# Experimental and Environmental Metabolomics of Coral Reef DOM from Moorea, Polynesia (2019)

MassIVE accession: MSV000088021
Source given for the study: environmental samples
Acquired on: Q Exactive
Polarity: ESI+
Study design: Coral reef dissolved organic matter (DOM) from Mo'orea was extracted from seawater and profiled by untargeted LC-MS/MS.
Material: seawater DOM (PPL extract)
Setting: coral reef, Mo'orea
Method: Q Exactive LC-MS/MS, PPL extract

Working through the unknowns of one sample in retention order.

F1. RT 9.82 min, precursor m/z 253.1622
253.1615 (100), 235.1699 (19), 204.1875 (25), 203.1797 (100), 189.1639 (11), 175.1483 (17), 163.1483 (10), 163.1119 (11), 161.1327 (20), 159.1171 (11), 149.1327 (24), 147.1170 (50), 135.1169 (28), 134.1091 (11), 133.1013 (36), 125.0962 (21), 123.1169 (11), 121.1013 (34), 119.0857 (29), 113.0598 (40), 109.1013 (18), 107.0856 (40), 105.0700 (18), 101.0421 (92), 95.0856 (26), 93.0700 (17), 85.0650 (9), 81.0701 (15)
Tentative composition C15H25OS+. A better scan would help confirm this. Confidence 0.74.
Peak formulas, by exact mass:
  253.1615 C15H25OS+ precursor
  204.1875 C15H24+•
  203.1797 C15H23+ loss of H2OS
  189.1639 C14H21+ loss of CH4OS
  175.1483 C13H19+ loss of C2H6OS
  163.1483 C12H19+ loss of C3H6OS
  163.1119 C11H15O+ loss of C4H10S
  161.1327 C12H17+ loss of C3H8OS
  159.1171 C12H15+ loss of C3H10OS
  149.1327 C11H17+
  147.1170 C11H15+
  135.1169 C10H15+
  134.1091 C10H14+•
  133.1013 C10H13+
  125.0962 C8H13O+
  123.1169 C9H15+
  119.0857 C9H11+
  109.1013 C8H13+
  107.0856 C8H11+
  105.0700 C8H9+
  101.0421 C5H9S+
  95.0856 C7H11+
  93.0700 C7H9+
  85.0650 C5H9O+
  81.0701 C6H9+

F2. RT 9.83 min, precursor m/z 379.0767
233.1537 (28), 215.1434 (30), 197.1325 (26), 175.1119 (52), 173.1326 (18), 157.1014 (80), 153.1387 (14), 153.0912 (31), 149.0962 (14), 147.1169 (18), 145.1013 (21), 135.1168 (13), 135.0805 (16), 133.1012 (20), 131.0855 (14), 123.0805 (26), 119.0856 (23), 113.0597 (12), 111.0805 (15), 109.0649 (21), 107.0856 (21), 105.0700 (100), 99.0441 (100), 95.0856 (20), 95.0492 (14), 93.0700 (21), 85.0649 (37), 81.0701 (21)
Small ions: 173.1326 C13H17+, 157.1014 C12H13+, 153.1387 C9H17N2+, 153.0912 C9H13O2+, 149.0962 C10H13O+, 147.1169 C11H15+, 145.1013 C11H13+, 135.1168 C10H15+, 135.0805 C9H11O+, 133.1012 C10H13+, 131.0855 C10H11+, 123.0805 C8H11O+, 119.0856 C9H11+, 113.0597 C6H9O2+, 111.0805 C7H11O+, 109.0649 C7H9O+, 107.0856 C8H11+, 105.0700 C8H9+, 99.0441 C5H7O2+, 95.0856 C7H11+, 95.0492 C6H7O+, 93.0700 C7H9+, 85.0649 C5H9O+, 81.0701 C6H9+. Candidate ion formulas, none certain: C16H20BrN4O2+, score 0.47; C16H15N2O9+, score 0.20; C19H20ClO4S+, score 0.12.

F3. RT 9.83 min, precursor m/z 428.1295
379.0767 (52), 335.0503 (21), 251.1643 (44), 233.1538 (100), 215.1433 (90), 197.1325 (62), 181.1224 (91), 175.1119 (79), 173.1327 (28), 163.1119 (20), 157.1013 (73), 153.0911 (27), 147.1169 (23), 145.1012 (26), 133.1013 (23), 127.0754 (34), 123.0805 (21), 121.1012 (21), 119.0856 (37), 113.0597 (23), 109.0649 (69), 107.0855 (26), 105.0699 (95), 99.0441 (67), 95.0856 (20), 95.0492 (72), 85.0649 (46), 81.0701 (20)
Small ions: 173.1327 C13H17+, 163.1119 C11H15O+, 157.1013 C12H13+, 153.0911 C9H13O2+, 147.1169 C11H15+, 145.1012 C11H13+, 133.1013 C10H13+, 127.0754 C7H11O2+, 123.0805 C8H11O+, 119.0856 C9H11+, 113.0597 C6H9O2+, 109.0649 C7H9O+, 107.0855 C8H11+, 105.0699 C8H9+, 99.0441 C5H7O2+, 95.0856 C7H11+, 95.0492 C6H7O+, 85.0649 C5H9O+, 81.0701 C6H9+. Candidate ion formulas, none certain: C17H22N3O10+, score 0.35.

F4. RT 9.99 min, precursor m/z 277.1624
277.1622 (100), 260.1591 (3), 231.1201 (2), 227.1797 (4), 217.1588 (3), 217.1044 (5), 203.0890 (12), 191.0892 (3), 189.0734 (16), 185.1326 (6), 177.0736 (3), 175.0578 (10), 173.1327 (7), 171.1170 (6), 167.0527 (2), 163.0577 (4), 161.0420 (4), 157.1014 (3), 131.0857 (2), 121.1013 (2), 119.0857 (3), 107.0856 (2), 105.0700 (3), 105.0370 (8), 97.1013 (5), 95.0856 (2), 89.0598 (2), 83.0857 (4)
Tentative composition C17H25OS+. A better scan would help confirm this. Confidence 0.90.
Peak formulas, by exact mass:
  277.1622 C17H25OS+ precursor
  260.1591 C17H24S+•
  231.1201 C15H19S+ loss of C2H6O
  227.1797 C17H23+ loss of H2OS
  217.1588 C15H21O+ loss of C2H4S
  217.1044 C14H17S+ loss of C3H8O
  203.0890 C13H15S+ loss of C4H10O
  191.0892 C12H15S+ loss of C5H10O
  189.0734 C12H13S+ loss of C5H12O
  185.1326 C14H17+ loss of C3H8OS
  177.0736 C11H13S+
  175.0578 C11H11S+
  173.1327 C13H17+
  171.1170 C13H15+
  167.0527 C9H11OS+
  163.0577 C10H11S+
  161.0420 C10H9S+
  157.1014 C12H13+
  131.0857 C10H11+
  119.0857 C9H11+
  107.0856 C8H11+
  105.0700 C8H9+
  105.0370 C4H9OS+
  97.1013 C7H13+
  95.0856 C7H11+
  83.0857 C6H11+

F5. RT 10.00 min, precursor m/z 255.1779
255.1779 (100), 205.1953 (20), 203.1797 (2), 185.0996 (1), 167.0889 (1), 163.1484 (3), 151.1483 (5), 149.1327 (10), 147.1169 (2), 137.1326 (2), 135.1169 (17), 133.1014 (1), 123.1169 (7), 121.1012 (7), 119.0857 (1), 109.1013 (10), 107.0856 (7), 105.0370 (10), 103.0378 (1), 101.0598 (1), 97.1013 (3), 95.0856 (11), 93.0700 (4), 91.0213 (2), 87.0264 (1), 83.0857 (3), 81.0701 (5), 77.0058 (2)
Tentative composition C15H27OS+. Confidence 0.76.
Peak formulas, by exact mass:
  255.1779 C15H27OS+ precursor
  205.1953 C15H25+ loss of H2OS
  203.1797 C15H23+ loss of H4OS
  185.0996 C10H17OS+ loss of C5H10
  167.0889 C10H15S+ loss of C5H12O
  163.1484 C12H19+ loss of C3H8OS
  151.1483 C11H19+
  149.1327 C11H17+
  147.1169 C11H15+
  137.1326 C10H17+
  135.1169 C10H15+
  133.1014 C10H13+
  123.1169 C9H15+
  119.0857 C9H11+
  109.1013 C8H13+
  107.0856 C8H11+
  105.0370 C4H9OS+
  97.1013 C7H13+
  95.0856 C7H11+
  93.0700 C7H9+
  91.0213 C3H7OS+
  87.0264 C4H7S+
  83.0857 C6H11+
  81.0701 C6H9+
  77.0058 C2H5OS+

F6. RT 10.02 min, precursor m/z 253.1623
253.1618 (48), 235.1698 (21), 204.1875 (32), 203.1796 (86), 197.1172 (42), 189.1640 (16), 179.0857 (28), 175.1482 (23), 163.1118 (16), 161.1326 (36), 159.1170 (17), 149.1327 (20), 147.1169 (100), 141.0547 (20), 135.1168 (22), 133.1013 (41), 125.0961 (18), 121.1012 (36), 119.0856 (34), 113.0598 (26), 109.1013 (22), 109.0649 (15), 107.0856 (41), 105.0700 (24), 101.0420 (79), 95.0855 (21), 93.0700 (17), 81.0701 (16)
Tentative composition C15H25OS+. A better scan would help confirm this. Confidence 0.74.
Peak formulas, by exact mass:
  253.1618 C15H25OS+ precursor
  204.1875 C15H24+•
  203.1796 C15H23+ loss of H2OS
  189.1640 C14H21+ loss of CH4OS
  175.1482 C13H19+ loss of C2H6OS
  163.1118 C11H15O+ loss of C4H10S
  161.1326 C12H17+ loss of C3H8OS
  159.1170 C12H15+ loss of C3H10OS
  149.1327 C11H17+
  147.1169 C11H15+
  135.1168 C10H15+
  133.1013 C10H13+
  125.0961 C8H13O+
  119.0856 C9H11+
  109.1013 C8H13+
  109.0649 C7H9O+
  107.0856 C8H11+
  105.0700 C8H9+
  101.0420 C5H9S+
  95.0855 C7H11+
  93.0700 C7H9+
  81.0701 C6H9+

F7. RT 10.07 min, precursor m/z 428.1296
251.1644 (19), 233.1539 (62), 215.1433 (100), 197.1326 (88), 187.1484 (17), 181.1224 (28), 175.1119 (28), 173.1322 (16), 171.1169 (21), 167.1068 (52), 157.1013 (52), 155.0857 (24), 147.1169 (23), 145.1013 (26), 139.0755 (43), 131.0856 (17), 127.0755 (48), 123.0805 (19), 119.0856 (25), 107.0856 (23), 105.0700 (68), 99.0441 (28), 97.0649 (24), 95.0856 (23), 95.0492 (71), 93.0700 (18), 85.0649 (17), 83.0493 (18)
Candidate ion formulas, none certain: C17H22N3O10+, score 0.77; C26H19FNO4+, score 0.18. Top candidate: [M+H]+ of C17H21N3O10. Assuming C17H22N3O10+: fragments: 233.1539 C15H21O2+, 215.1433 C15H19O+, 197.1326 C15H17+, 187.1484 C14H19+, 181.1224 C11H17O2+, 175.1119 C12H15O+, 173.1322 C13H17+, 171.1169 C13H15+, 167.1068 C10H15O2+, 157.1013 C12H13+, 155.0857 C12H11+, 147.1169 C11H15+, 145.1013 C11H13+, 139.0755 C8H11O2+, 131.0856 C10H11+, 127.0755 C7H11O2+, 123.0805 C8H11O+, 119.0856 C9H11+, 107.0856 C8H11+, 105.0700 C8H9+, 99.0441 C5H7O2+, 97.0649 C6H9O+, 95.0856 C7H11+, 95.0492 C6H7O+, 93.0700 C7H9+, 85.0649 C5H9O+, 83.0493 C5H7O+.

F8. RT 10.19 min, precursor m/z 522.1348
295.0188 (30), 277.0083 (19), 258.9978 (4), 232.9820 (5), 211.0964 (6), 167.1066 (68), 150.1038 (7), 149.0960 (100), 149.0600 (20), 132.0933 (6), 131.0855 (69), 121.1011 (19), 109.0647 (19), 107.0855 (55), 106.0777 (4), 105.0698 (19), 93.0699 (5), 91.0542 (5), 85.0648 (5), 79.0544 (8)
Small ions: 149.0960 C10H13O+, 131.0855 C10H11+, 109.0647 C7H9O+, 107.0855 C8H11+, 105.0698 C8H9+, 91.0542 C7H7+, 79.0544 C6H7+. Candidate ion formulas, none certain: C18H30NNaO13P+, score 0.17.

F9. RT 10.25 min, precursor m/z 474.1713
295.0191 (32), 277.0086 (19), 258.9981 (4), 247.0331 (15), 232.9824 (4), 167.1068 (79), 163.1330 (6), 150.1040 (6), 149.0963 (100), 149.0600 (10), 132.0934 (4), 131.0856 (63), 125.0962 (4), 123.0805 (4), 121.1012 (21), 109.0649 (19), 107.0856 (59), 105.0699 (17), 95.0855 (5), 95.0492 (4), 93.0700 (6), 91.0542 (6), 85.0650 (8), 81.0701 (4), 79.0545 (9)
Small ions: 167.1068 C10H15O2+, 163.1330 C8H19O3+, 149.0963 C10H13O+, 131.0856 C10H11+, 109.0649 C7H9O+, 107.0856 C8H11+, 105.0699 C8H9+, 93.0700 C7H9+, 91.0542 C7H7+, 85.0650 C5H9O+, 79.0545 C6H7+.

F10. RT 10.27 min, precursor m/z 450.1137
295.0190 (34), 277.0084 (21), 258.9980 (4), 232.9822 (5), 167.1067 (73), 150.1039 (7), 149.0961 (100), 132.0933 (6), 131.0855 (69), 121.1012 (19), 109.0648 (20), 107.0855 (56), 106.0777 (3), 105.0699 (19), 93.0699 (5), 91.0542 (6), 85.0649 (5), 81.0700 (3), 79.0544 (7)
Small ions: 167.1067 C10H15O2+, 149.0961 C10H13O+, 131.0855 C10H11+, 109.0648 C7H9O+, 107.0855 C8H11+, 105.0699 C8H9+, 93.0699 C7H9+, 91.0542 C7H7+, 79.0544 C6H7+. Candidate ion formulas, none certain: C28H17FNO4+, score 0.16; C22H25ClNO5S+, score 0.14.

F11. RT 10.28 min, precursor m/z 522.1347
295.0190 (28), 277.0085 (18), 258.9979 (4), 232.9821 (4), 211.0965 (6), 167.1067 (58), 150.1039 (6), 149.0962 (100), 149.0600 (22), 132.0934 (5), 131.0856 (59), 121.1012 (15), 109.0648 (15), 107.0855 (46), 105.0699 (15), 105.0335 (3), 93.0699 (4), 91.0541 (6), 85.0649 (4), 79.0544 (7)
Small ions: 167.1067 C10H15O2+, 149.0962 C10H13O+, 131.0856 C10H11+, 109.0648 C7H9O+, 107.0855 C8H11+, 105.0699 C8H9+, 91.0541 C7H7+, 79.0544 C6H7+. Candidate ion formulas, none certain: C18H30NNaO13P+, score 0.20.

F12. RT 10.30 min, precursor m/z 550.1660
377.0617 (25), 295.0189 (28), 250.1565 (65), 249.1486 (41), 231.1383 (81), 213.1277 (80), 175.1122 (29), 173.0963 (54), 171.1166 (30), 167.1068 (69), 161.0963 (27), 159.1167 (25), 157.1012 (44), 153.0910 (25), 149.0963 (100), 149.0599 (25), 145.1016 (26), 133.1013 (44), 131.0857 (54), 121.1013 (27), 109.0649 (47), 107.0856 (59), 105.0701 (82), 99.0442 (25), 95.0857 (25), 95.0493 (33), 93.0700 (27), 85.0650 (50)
Small ions: 171.1166 C13H15+, 167.1068 C10H15O2+, 159.1167 C12H15+, 157.1012 C12H13+, 153.0910 C9H13O2+, 149.0963 C10H13O+, 145.1016 C11H13+, 133.1013 C10H13+, 131.0857 C10H11+, 109.0649 C7H9O+, 107.0856 C8H11+, 105.0701 C8H9+, 99.0442 C5H7O2+, 95.0857 C7H11+, 95.0493 C6H7O+, 93.0700 C7H9+, 85.0650 C5H9O+.

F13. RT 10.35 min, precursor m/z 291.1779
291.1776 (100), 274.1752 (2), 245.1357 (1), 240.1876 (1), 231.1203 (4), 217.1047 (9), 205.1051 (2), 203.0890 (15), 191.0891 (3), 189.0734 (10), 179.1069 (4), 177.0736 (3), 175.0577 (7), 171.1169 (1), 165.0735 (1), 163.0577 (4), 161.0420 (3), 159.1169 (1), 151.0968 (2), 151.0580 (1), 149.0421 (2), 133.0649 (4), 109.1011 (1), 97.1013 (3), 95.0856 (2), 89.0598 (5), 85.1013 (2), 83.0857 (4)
Tentative composition C18H27OS+. Confidence 0.90.
Peak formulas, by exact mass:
  291.1776 C18H27OS+ precursor
  274.1752 C18H26S+•
  245.1357 C16H21S+ loss of C2H6O
  231.1203 C15H19S+ loss of C3H8O
  217.1047 C14H17S+ loss of C4H10O
  205.1051 C13H17S+ loss of C5H10O
  203.0890 C13H15S+ loss of C5H12O
  191.0891 C12H15S+
  189.0734 C12H13S+
  177.0736 C11H13S+
  175.0577 C11H11S+
  171.1169 C13H15+
  165.0735 C10H13S+
  163.0577 C10H11S+
  161.0420 C10H9S+
  159.1169 C12H15+
  151.0580 C9H11S+
  149.0421 C9H9S+
  133.0649 C9H9O+
  109.1011 C8H13+
  97.1013 C7H13+
  95.0856 C7H11+
  85.1013 C6H13+
  83.0857 C6H11+

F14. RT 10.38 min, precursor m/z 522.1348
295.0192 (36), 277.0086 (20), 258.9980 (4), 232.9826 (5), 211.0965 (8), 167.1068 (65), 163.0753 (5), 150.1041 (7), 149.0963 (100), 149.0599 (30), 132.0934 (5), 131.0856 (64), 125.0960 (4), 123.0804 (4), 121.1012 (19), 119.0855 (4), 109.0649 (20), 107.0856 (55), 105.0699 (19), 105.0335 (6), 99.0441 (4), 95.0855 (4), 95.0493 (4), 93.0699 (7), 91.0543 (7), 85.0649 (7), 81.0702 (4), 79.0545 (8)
Small ions: 167.1068 C10H15O2+, 149.0963 C10H13O+, 131.0856 C10H11+, 109.0649 C7H9O+, 107.0856 C8H11+, 105.0699 C8H9+, 93.0699 C7H9+, 91.0543 C7H7+, 85.0649 C5H9O+, 79.0545 C6H7+. Candidate ion formulas, none certain: C18H30NNaO13P+, score 0.22.

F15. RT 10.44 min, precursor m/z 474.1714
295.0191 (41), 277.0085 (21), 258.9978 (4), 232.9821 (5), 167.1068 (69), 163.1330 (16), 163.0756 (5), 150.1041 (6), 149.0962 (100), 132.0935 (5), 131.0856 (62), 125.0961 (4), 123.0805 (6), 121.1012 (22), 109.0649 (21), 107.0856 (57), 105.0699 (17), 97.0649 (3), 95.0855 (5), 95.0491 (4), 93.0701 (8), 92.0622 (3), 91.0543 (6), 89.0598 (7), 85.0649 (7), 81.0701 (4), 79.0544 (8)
Small ions: 167.1068 C10H15O2+, 163.1330 C8H19O3+, 149.0962 C10H13O+, 131.0856 C10H11+, 123.0805 C8H11O+, 109.0649 C7H9O+, 107.0856 C8H11+, 105.0699 C8H9+, 95.0855 C7H11+, 93.0701 C7H9+, 91.0543 C7H7+, 89.0598 C4H9O2+, 85.0649 C5H9O+, 79.0544 C6H7+.
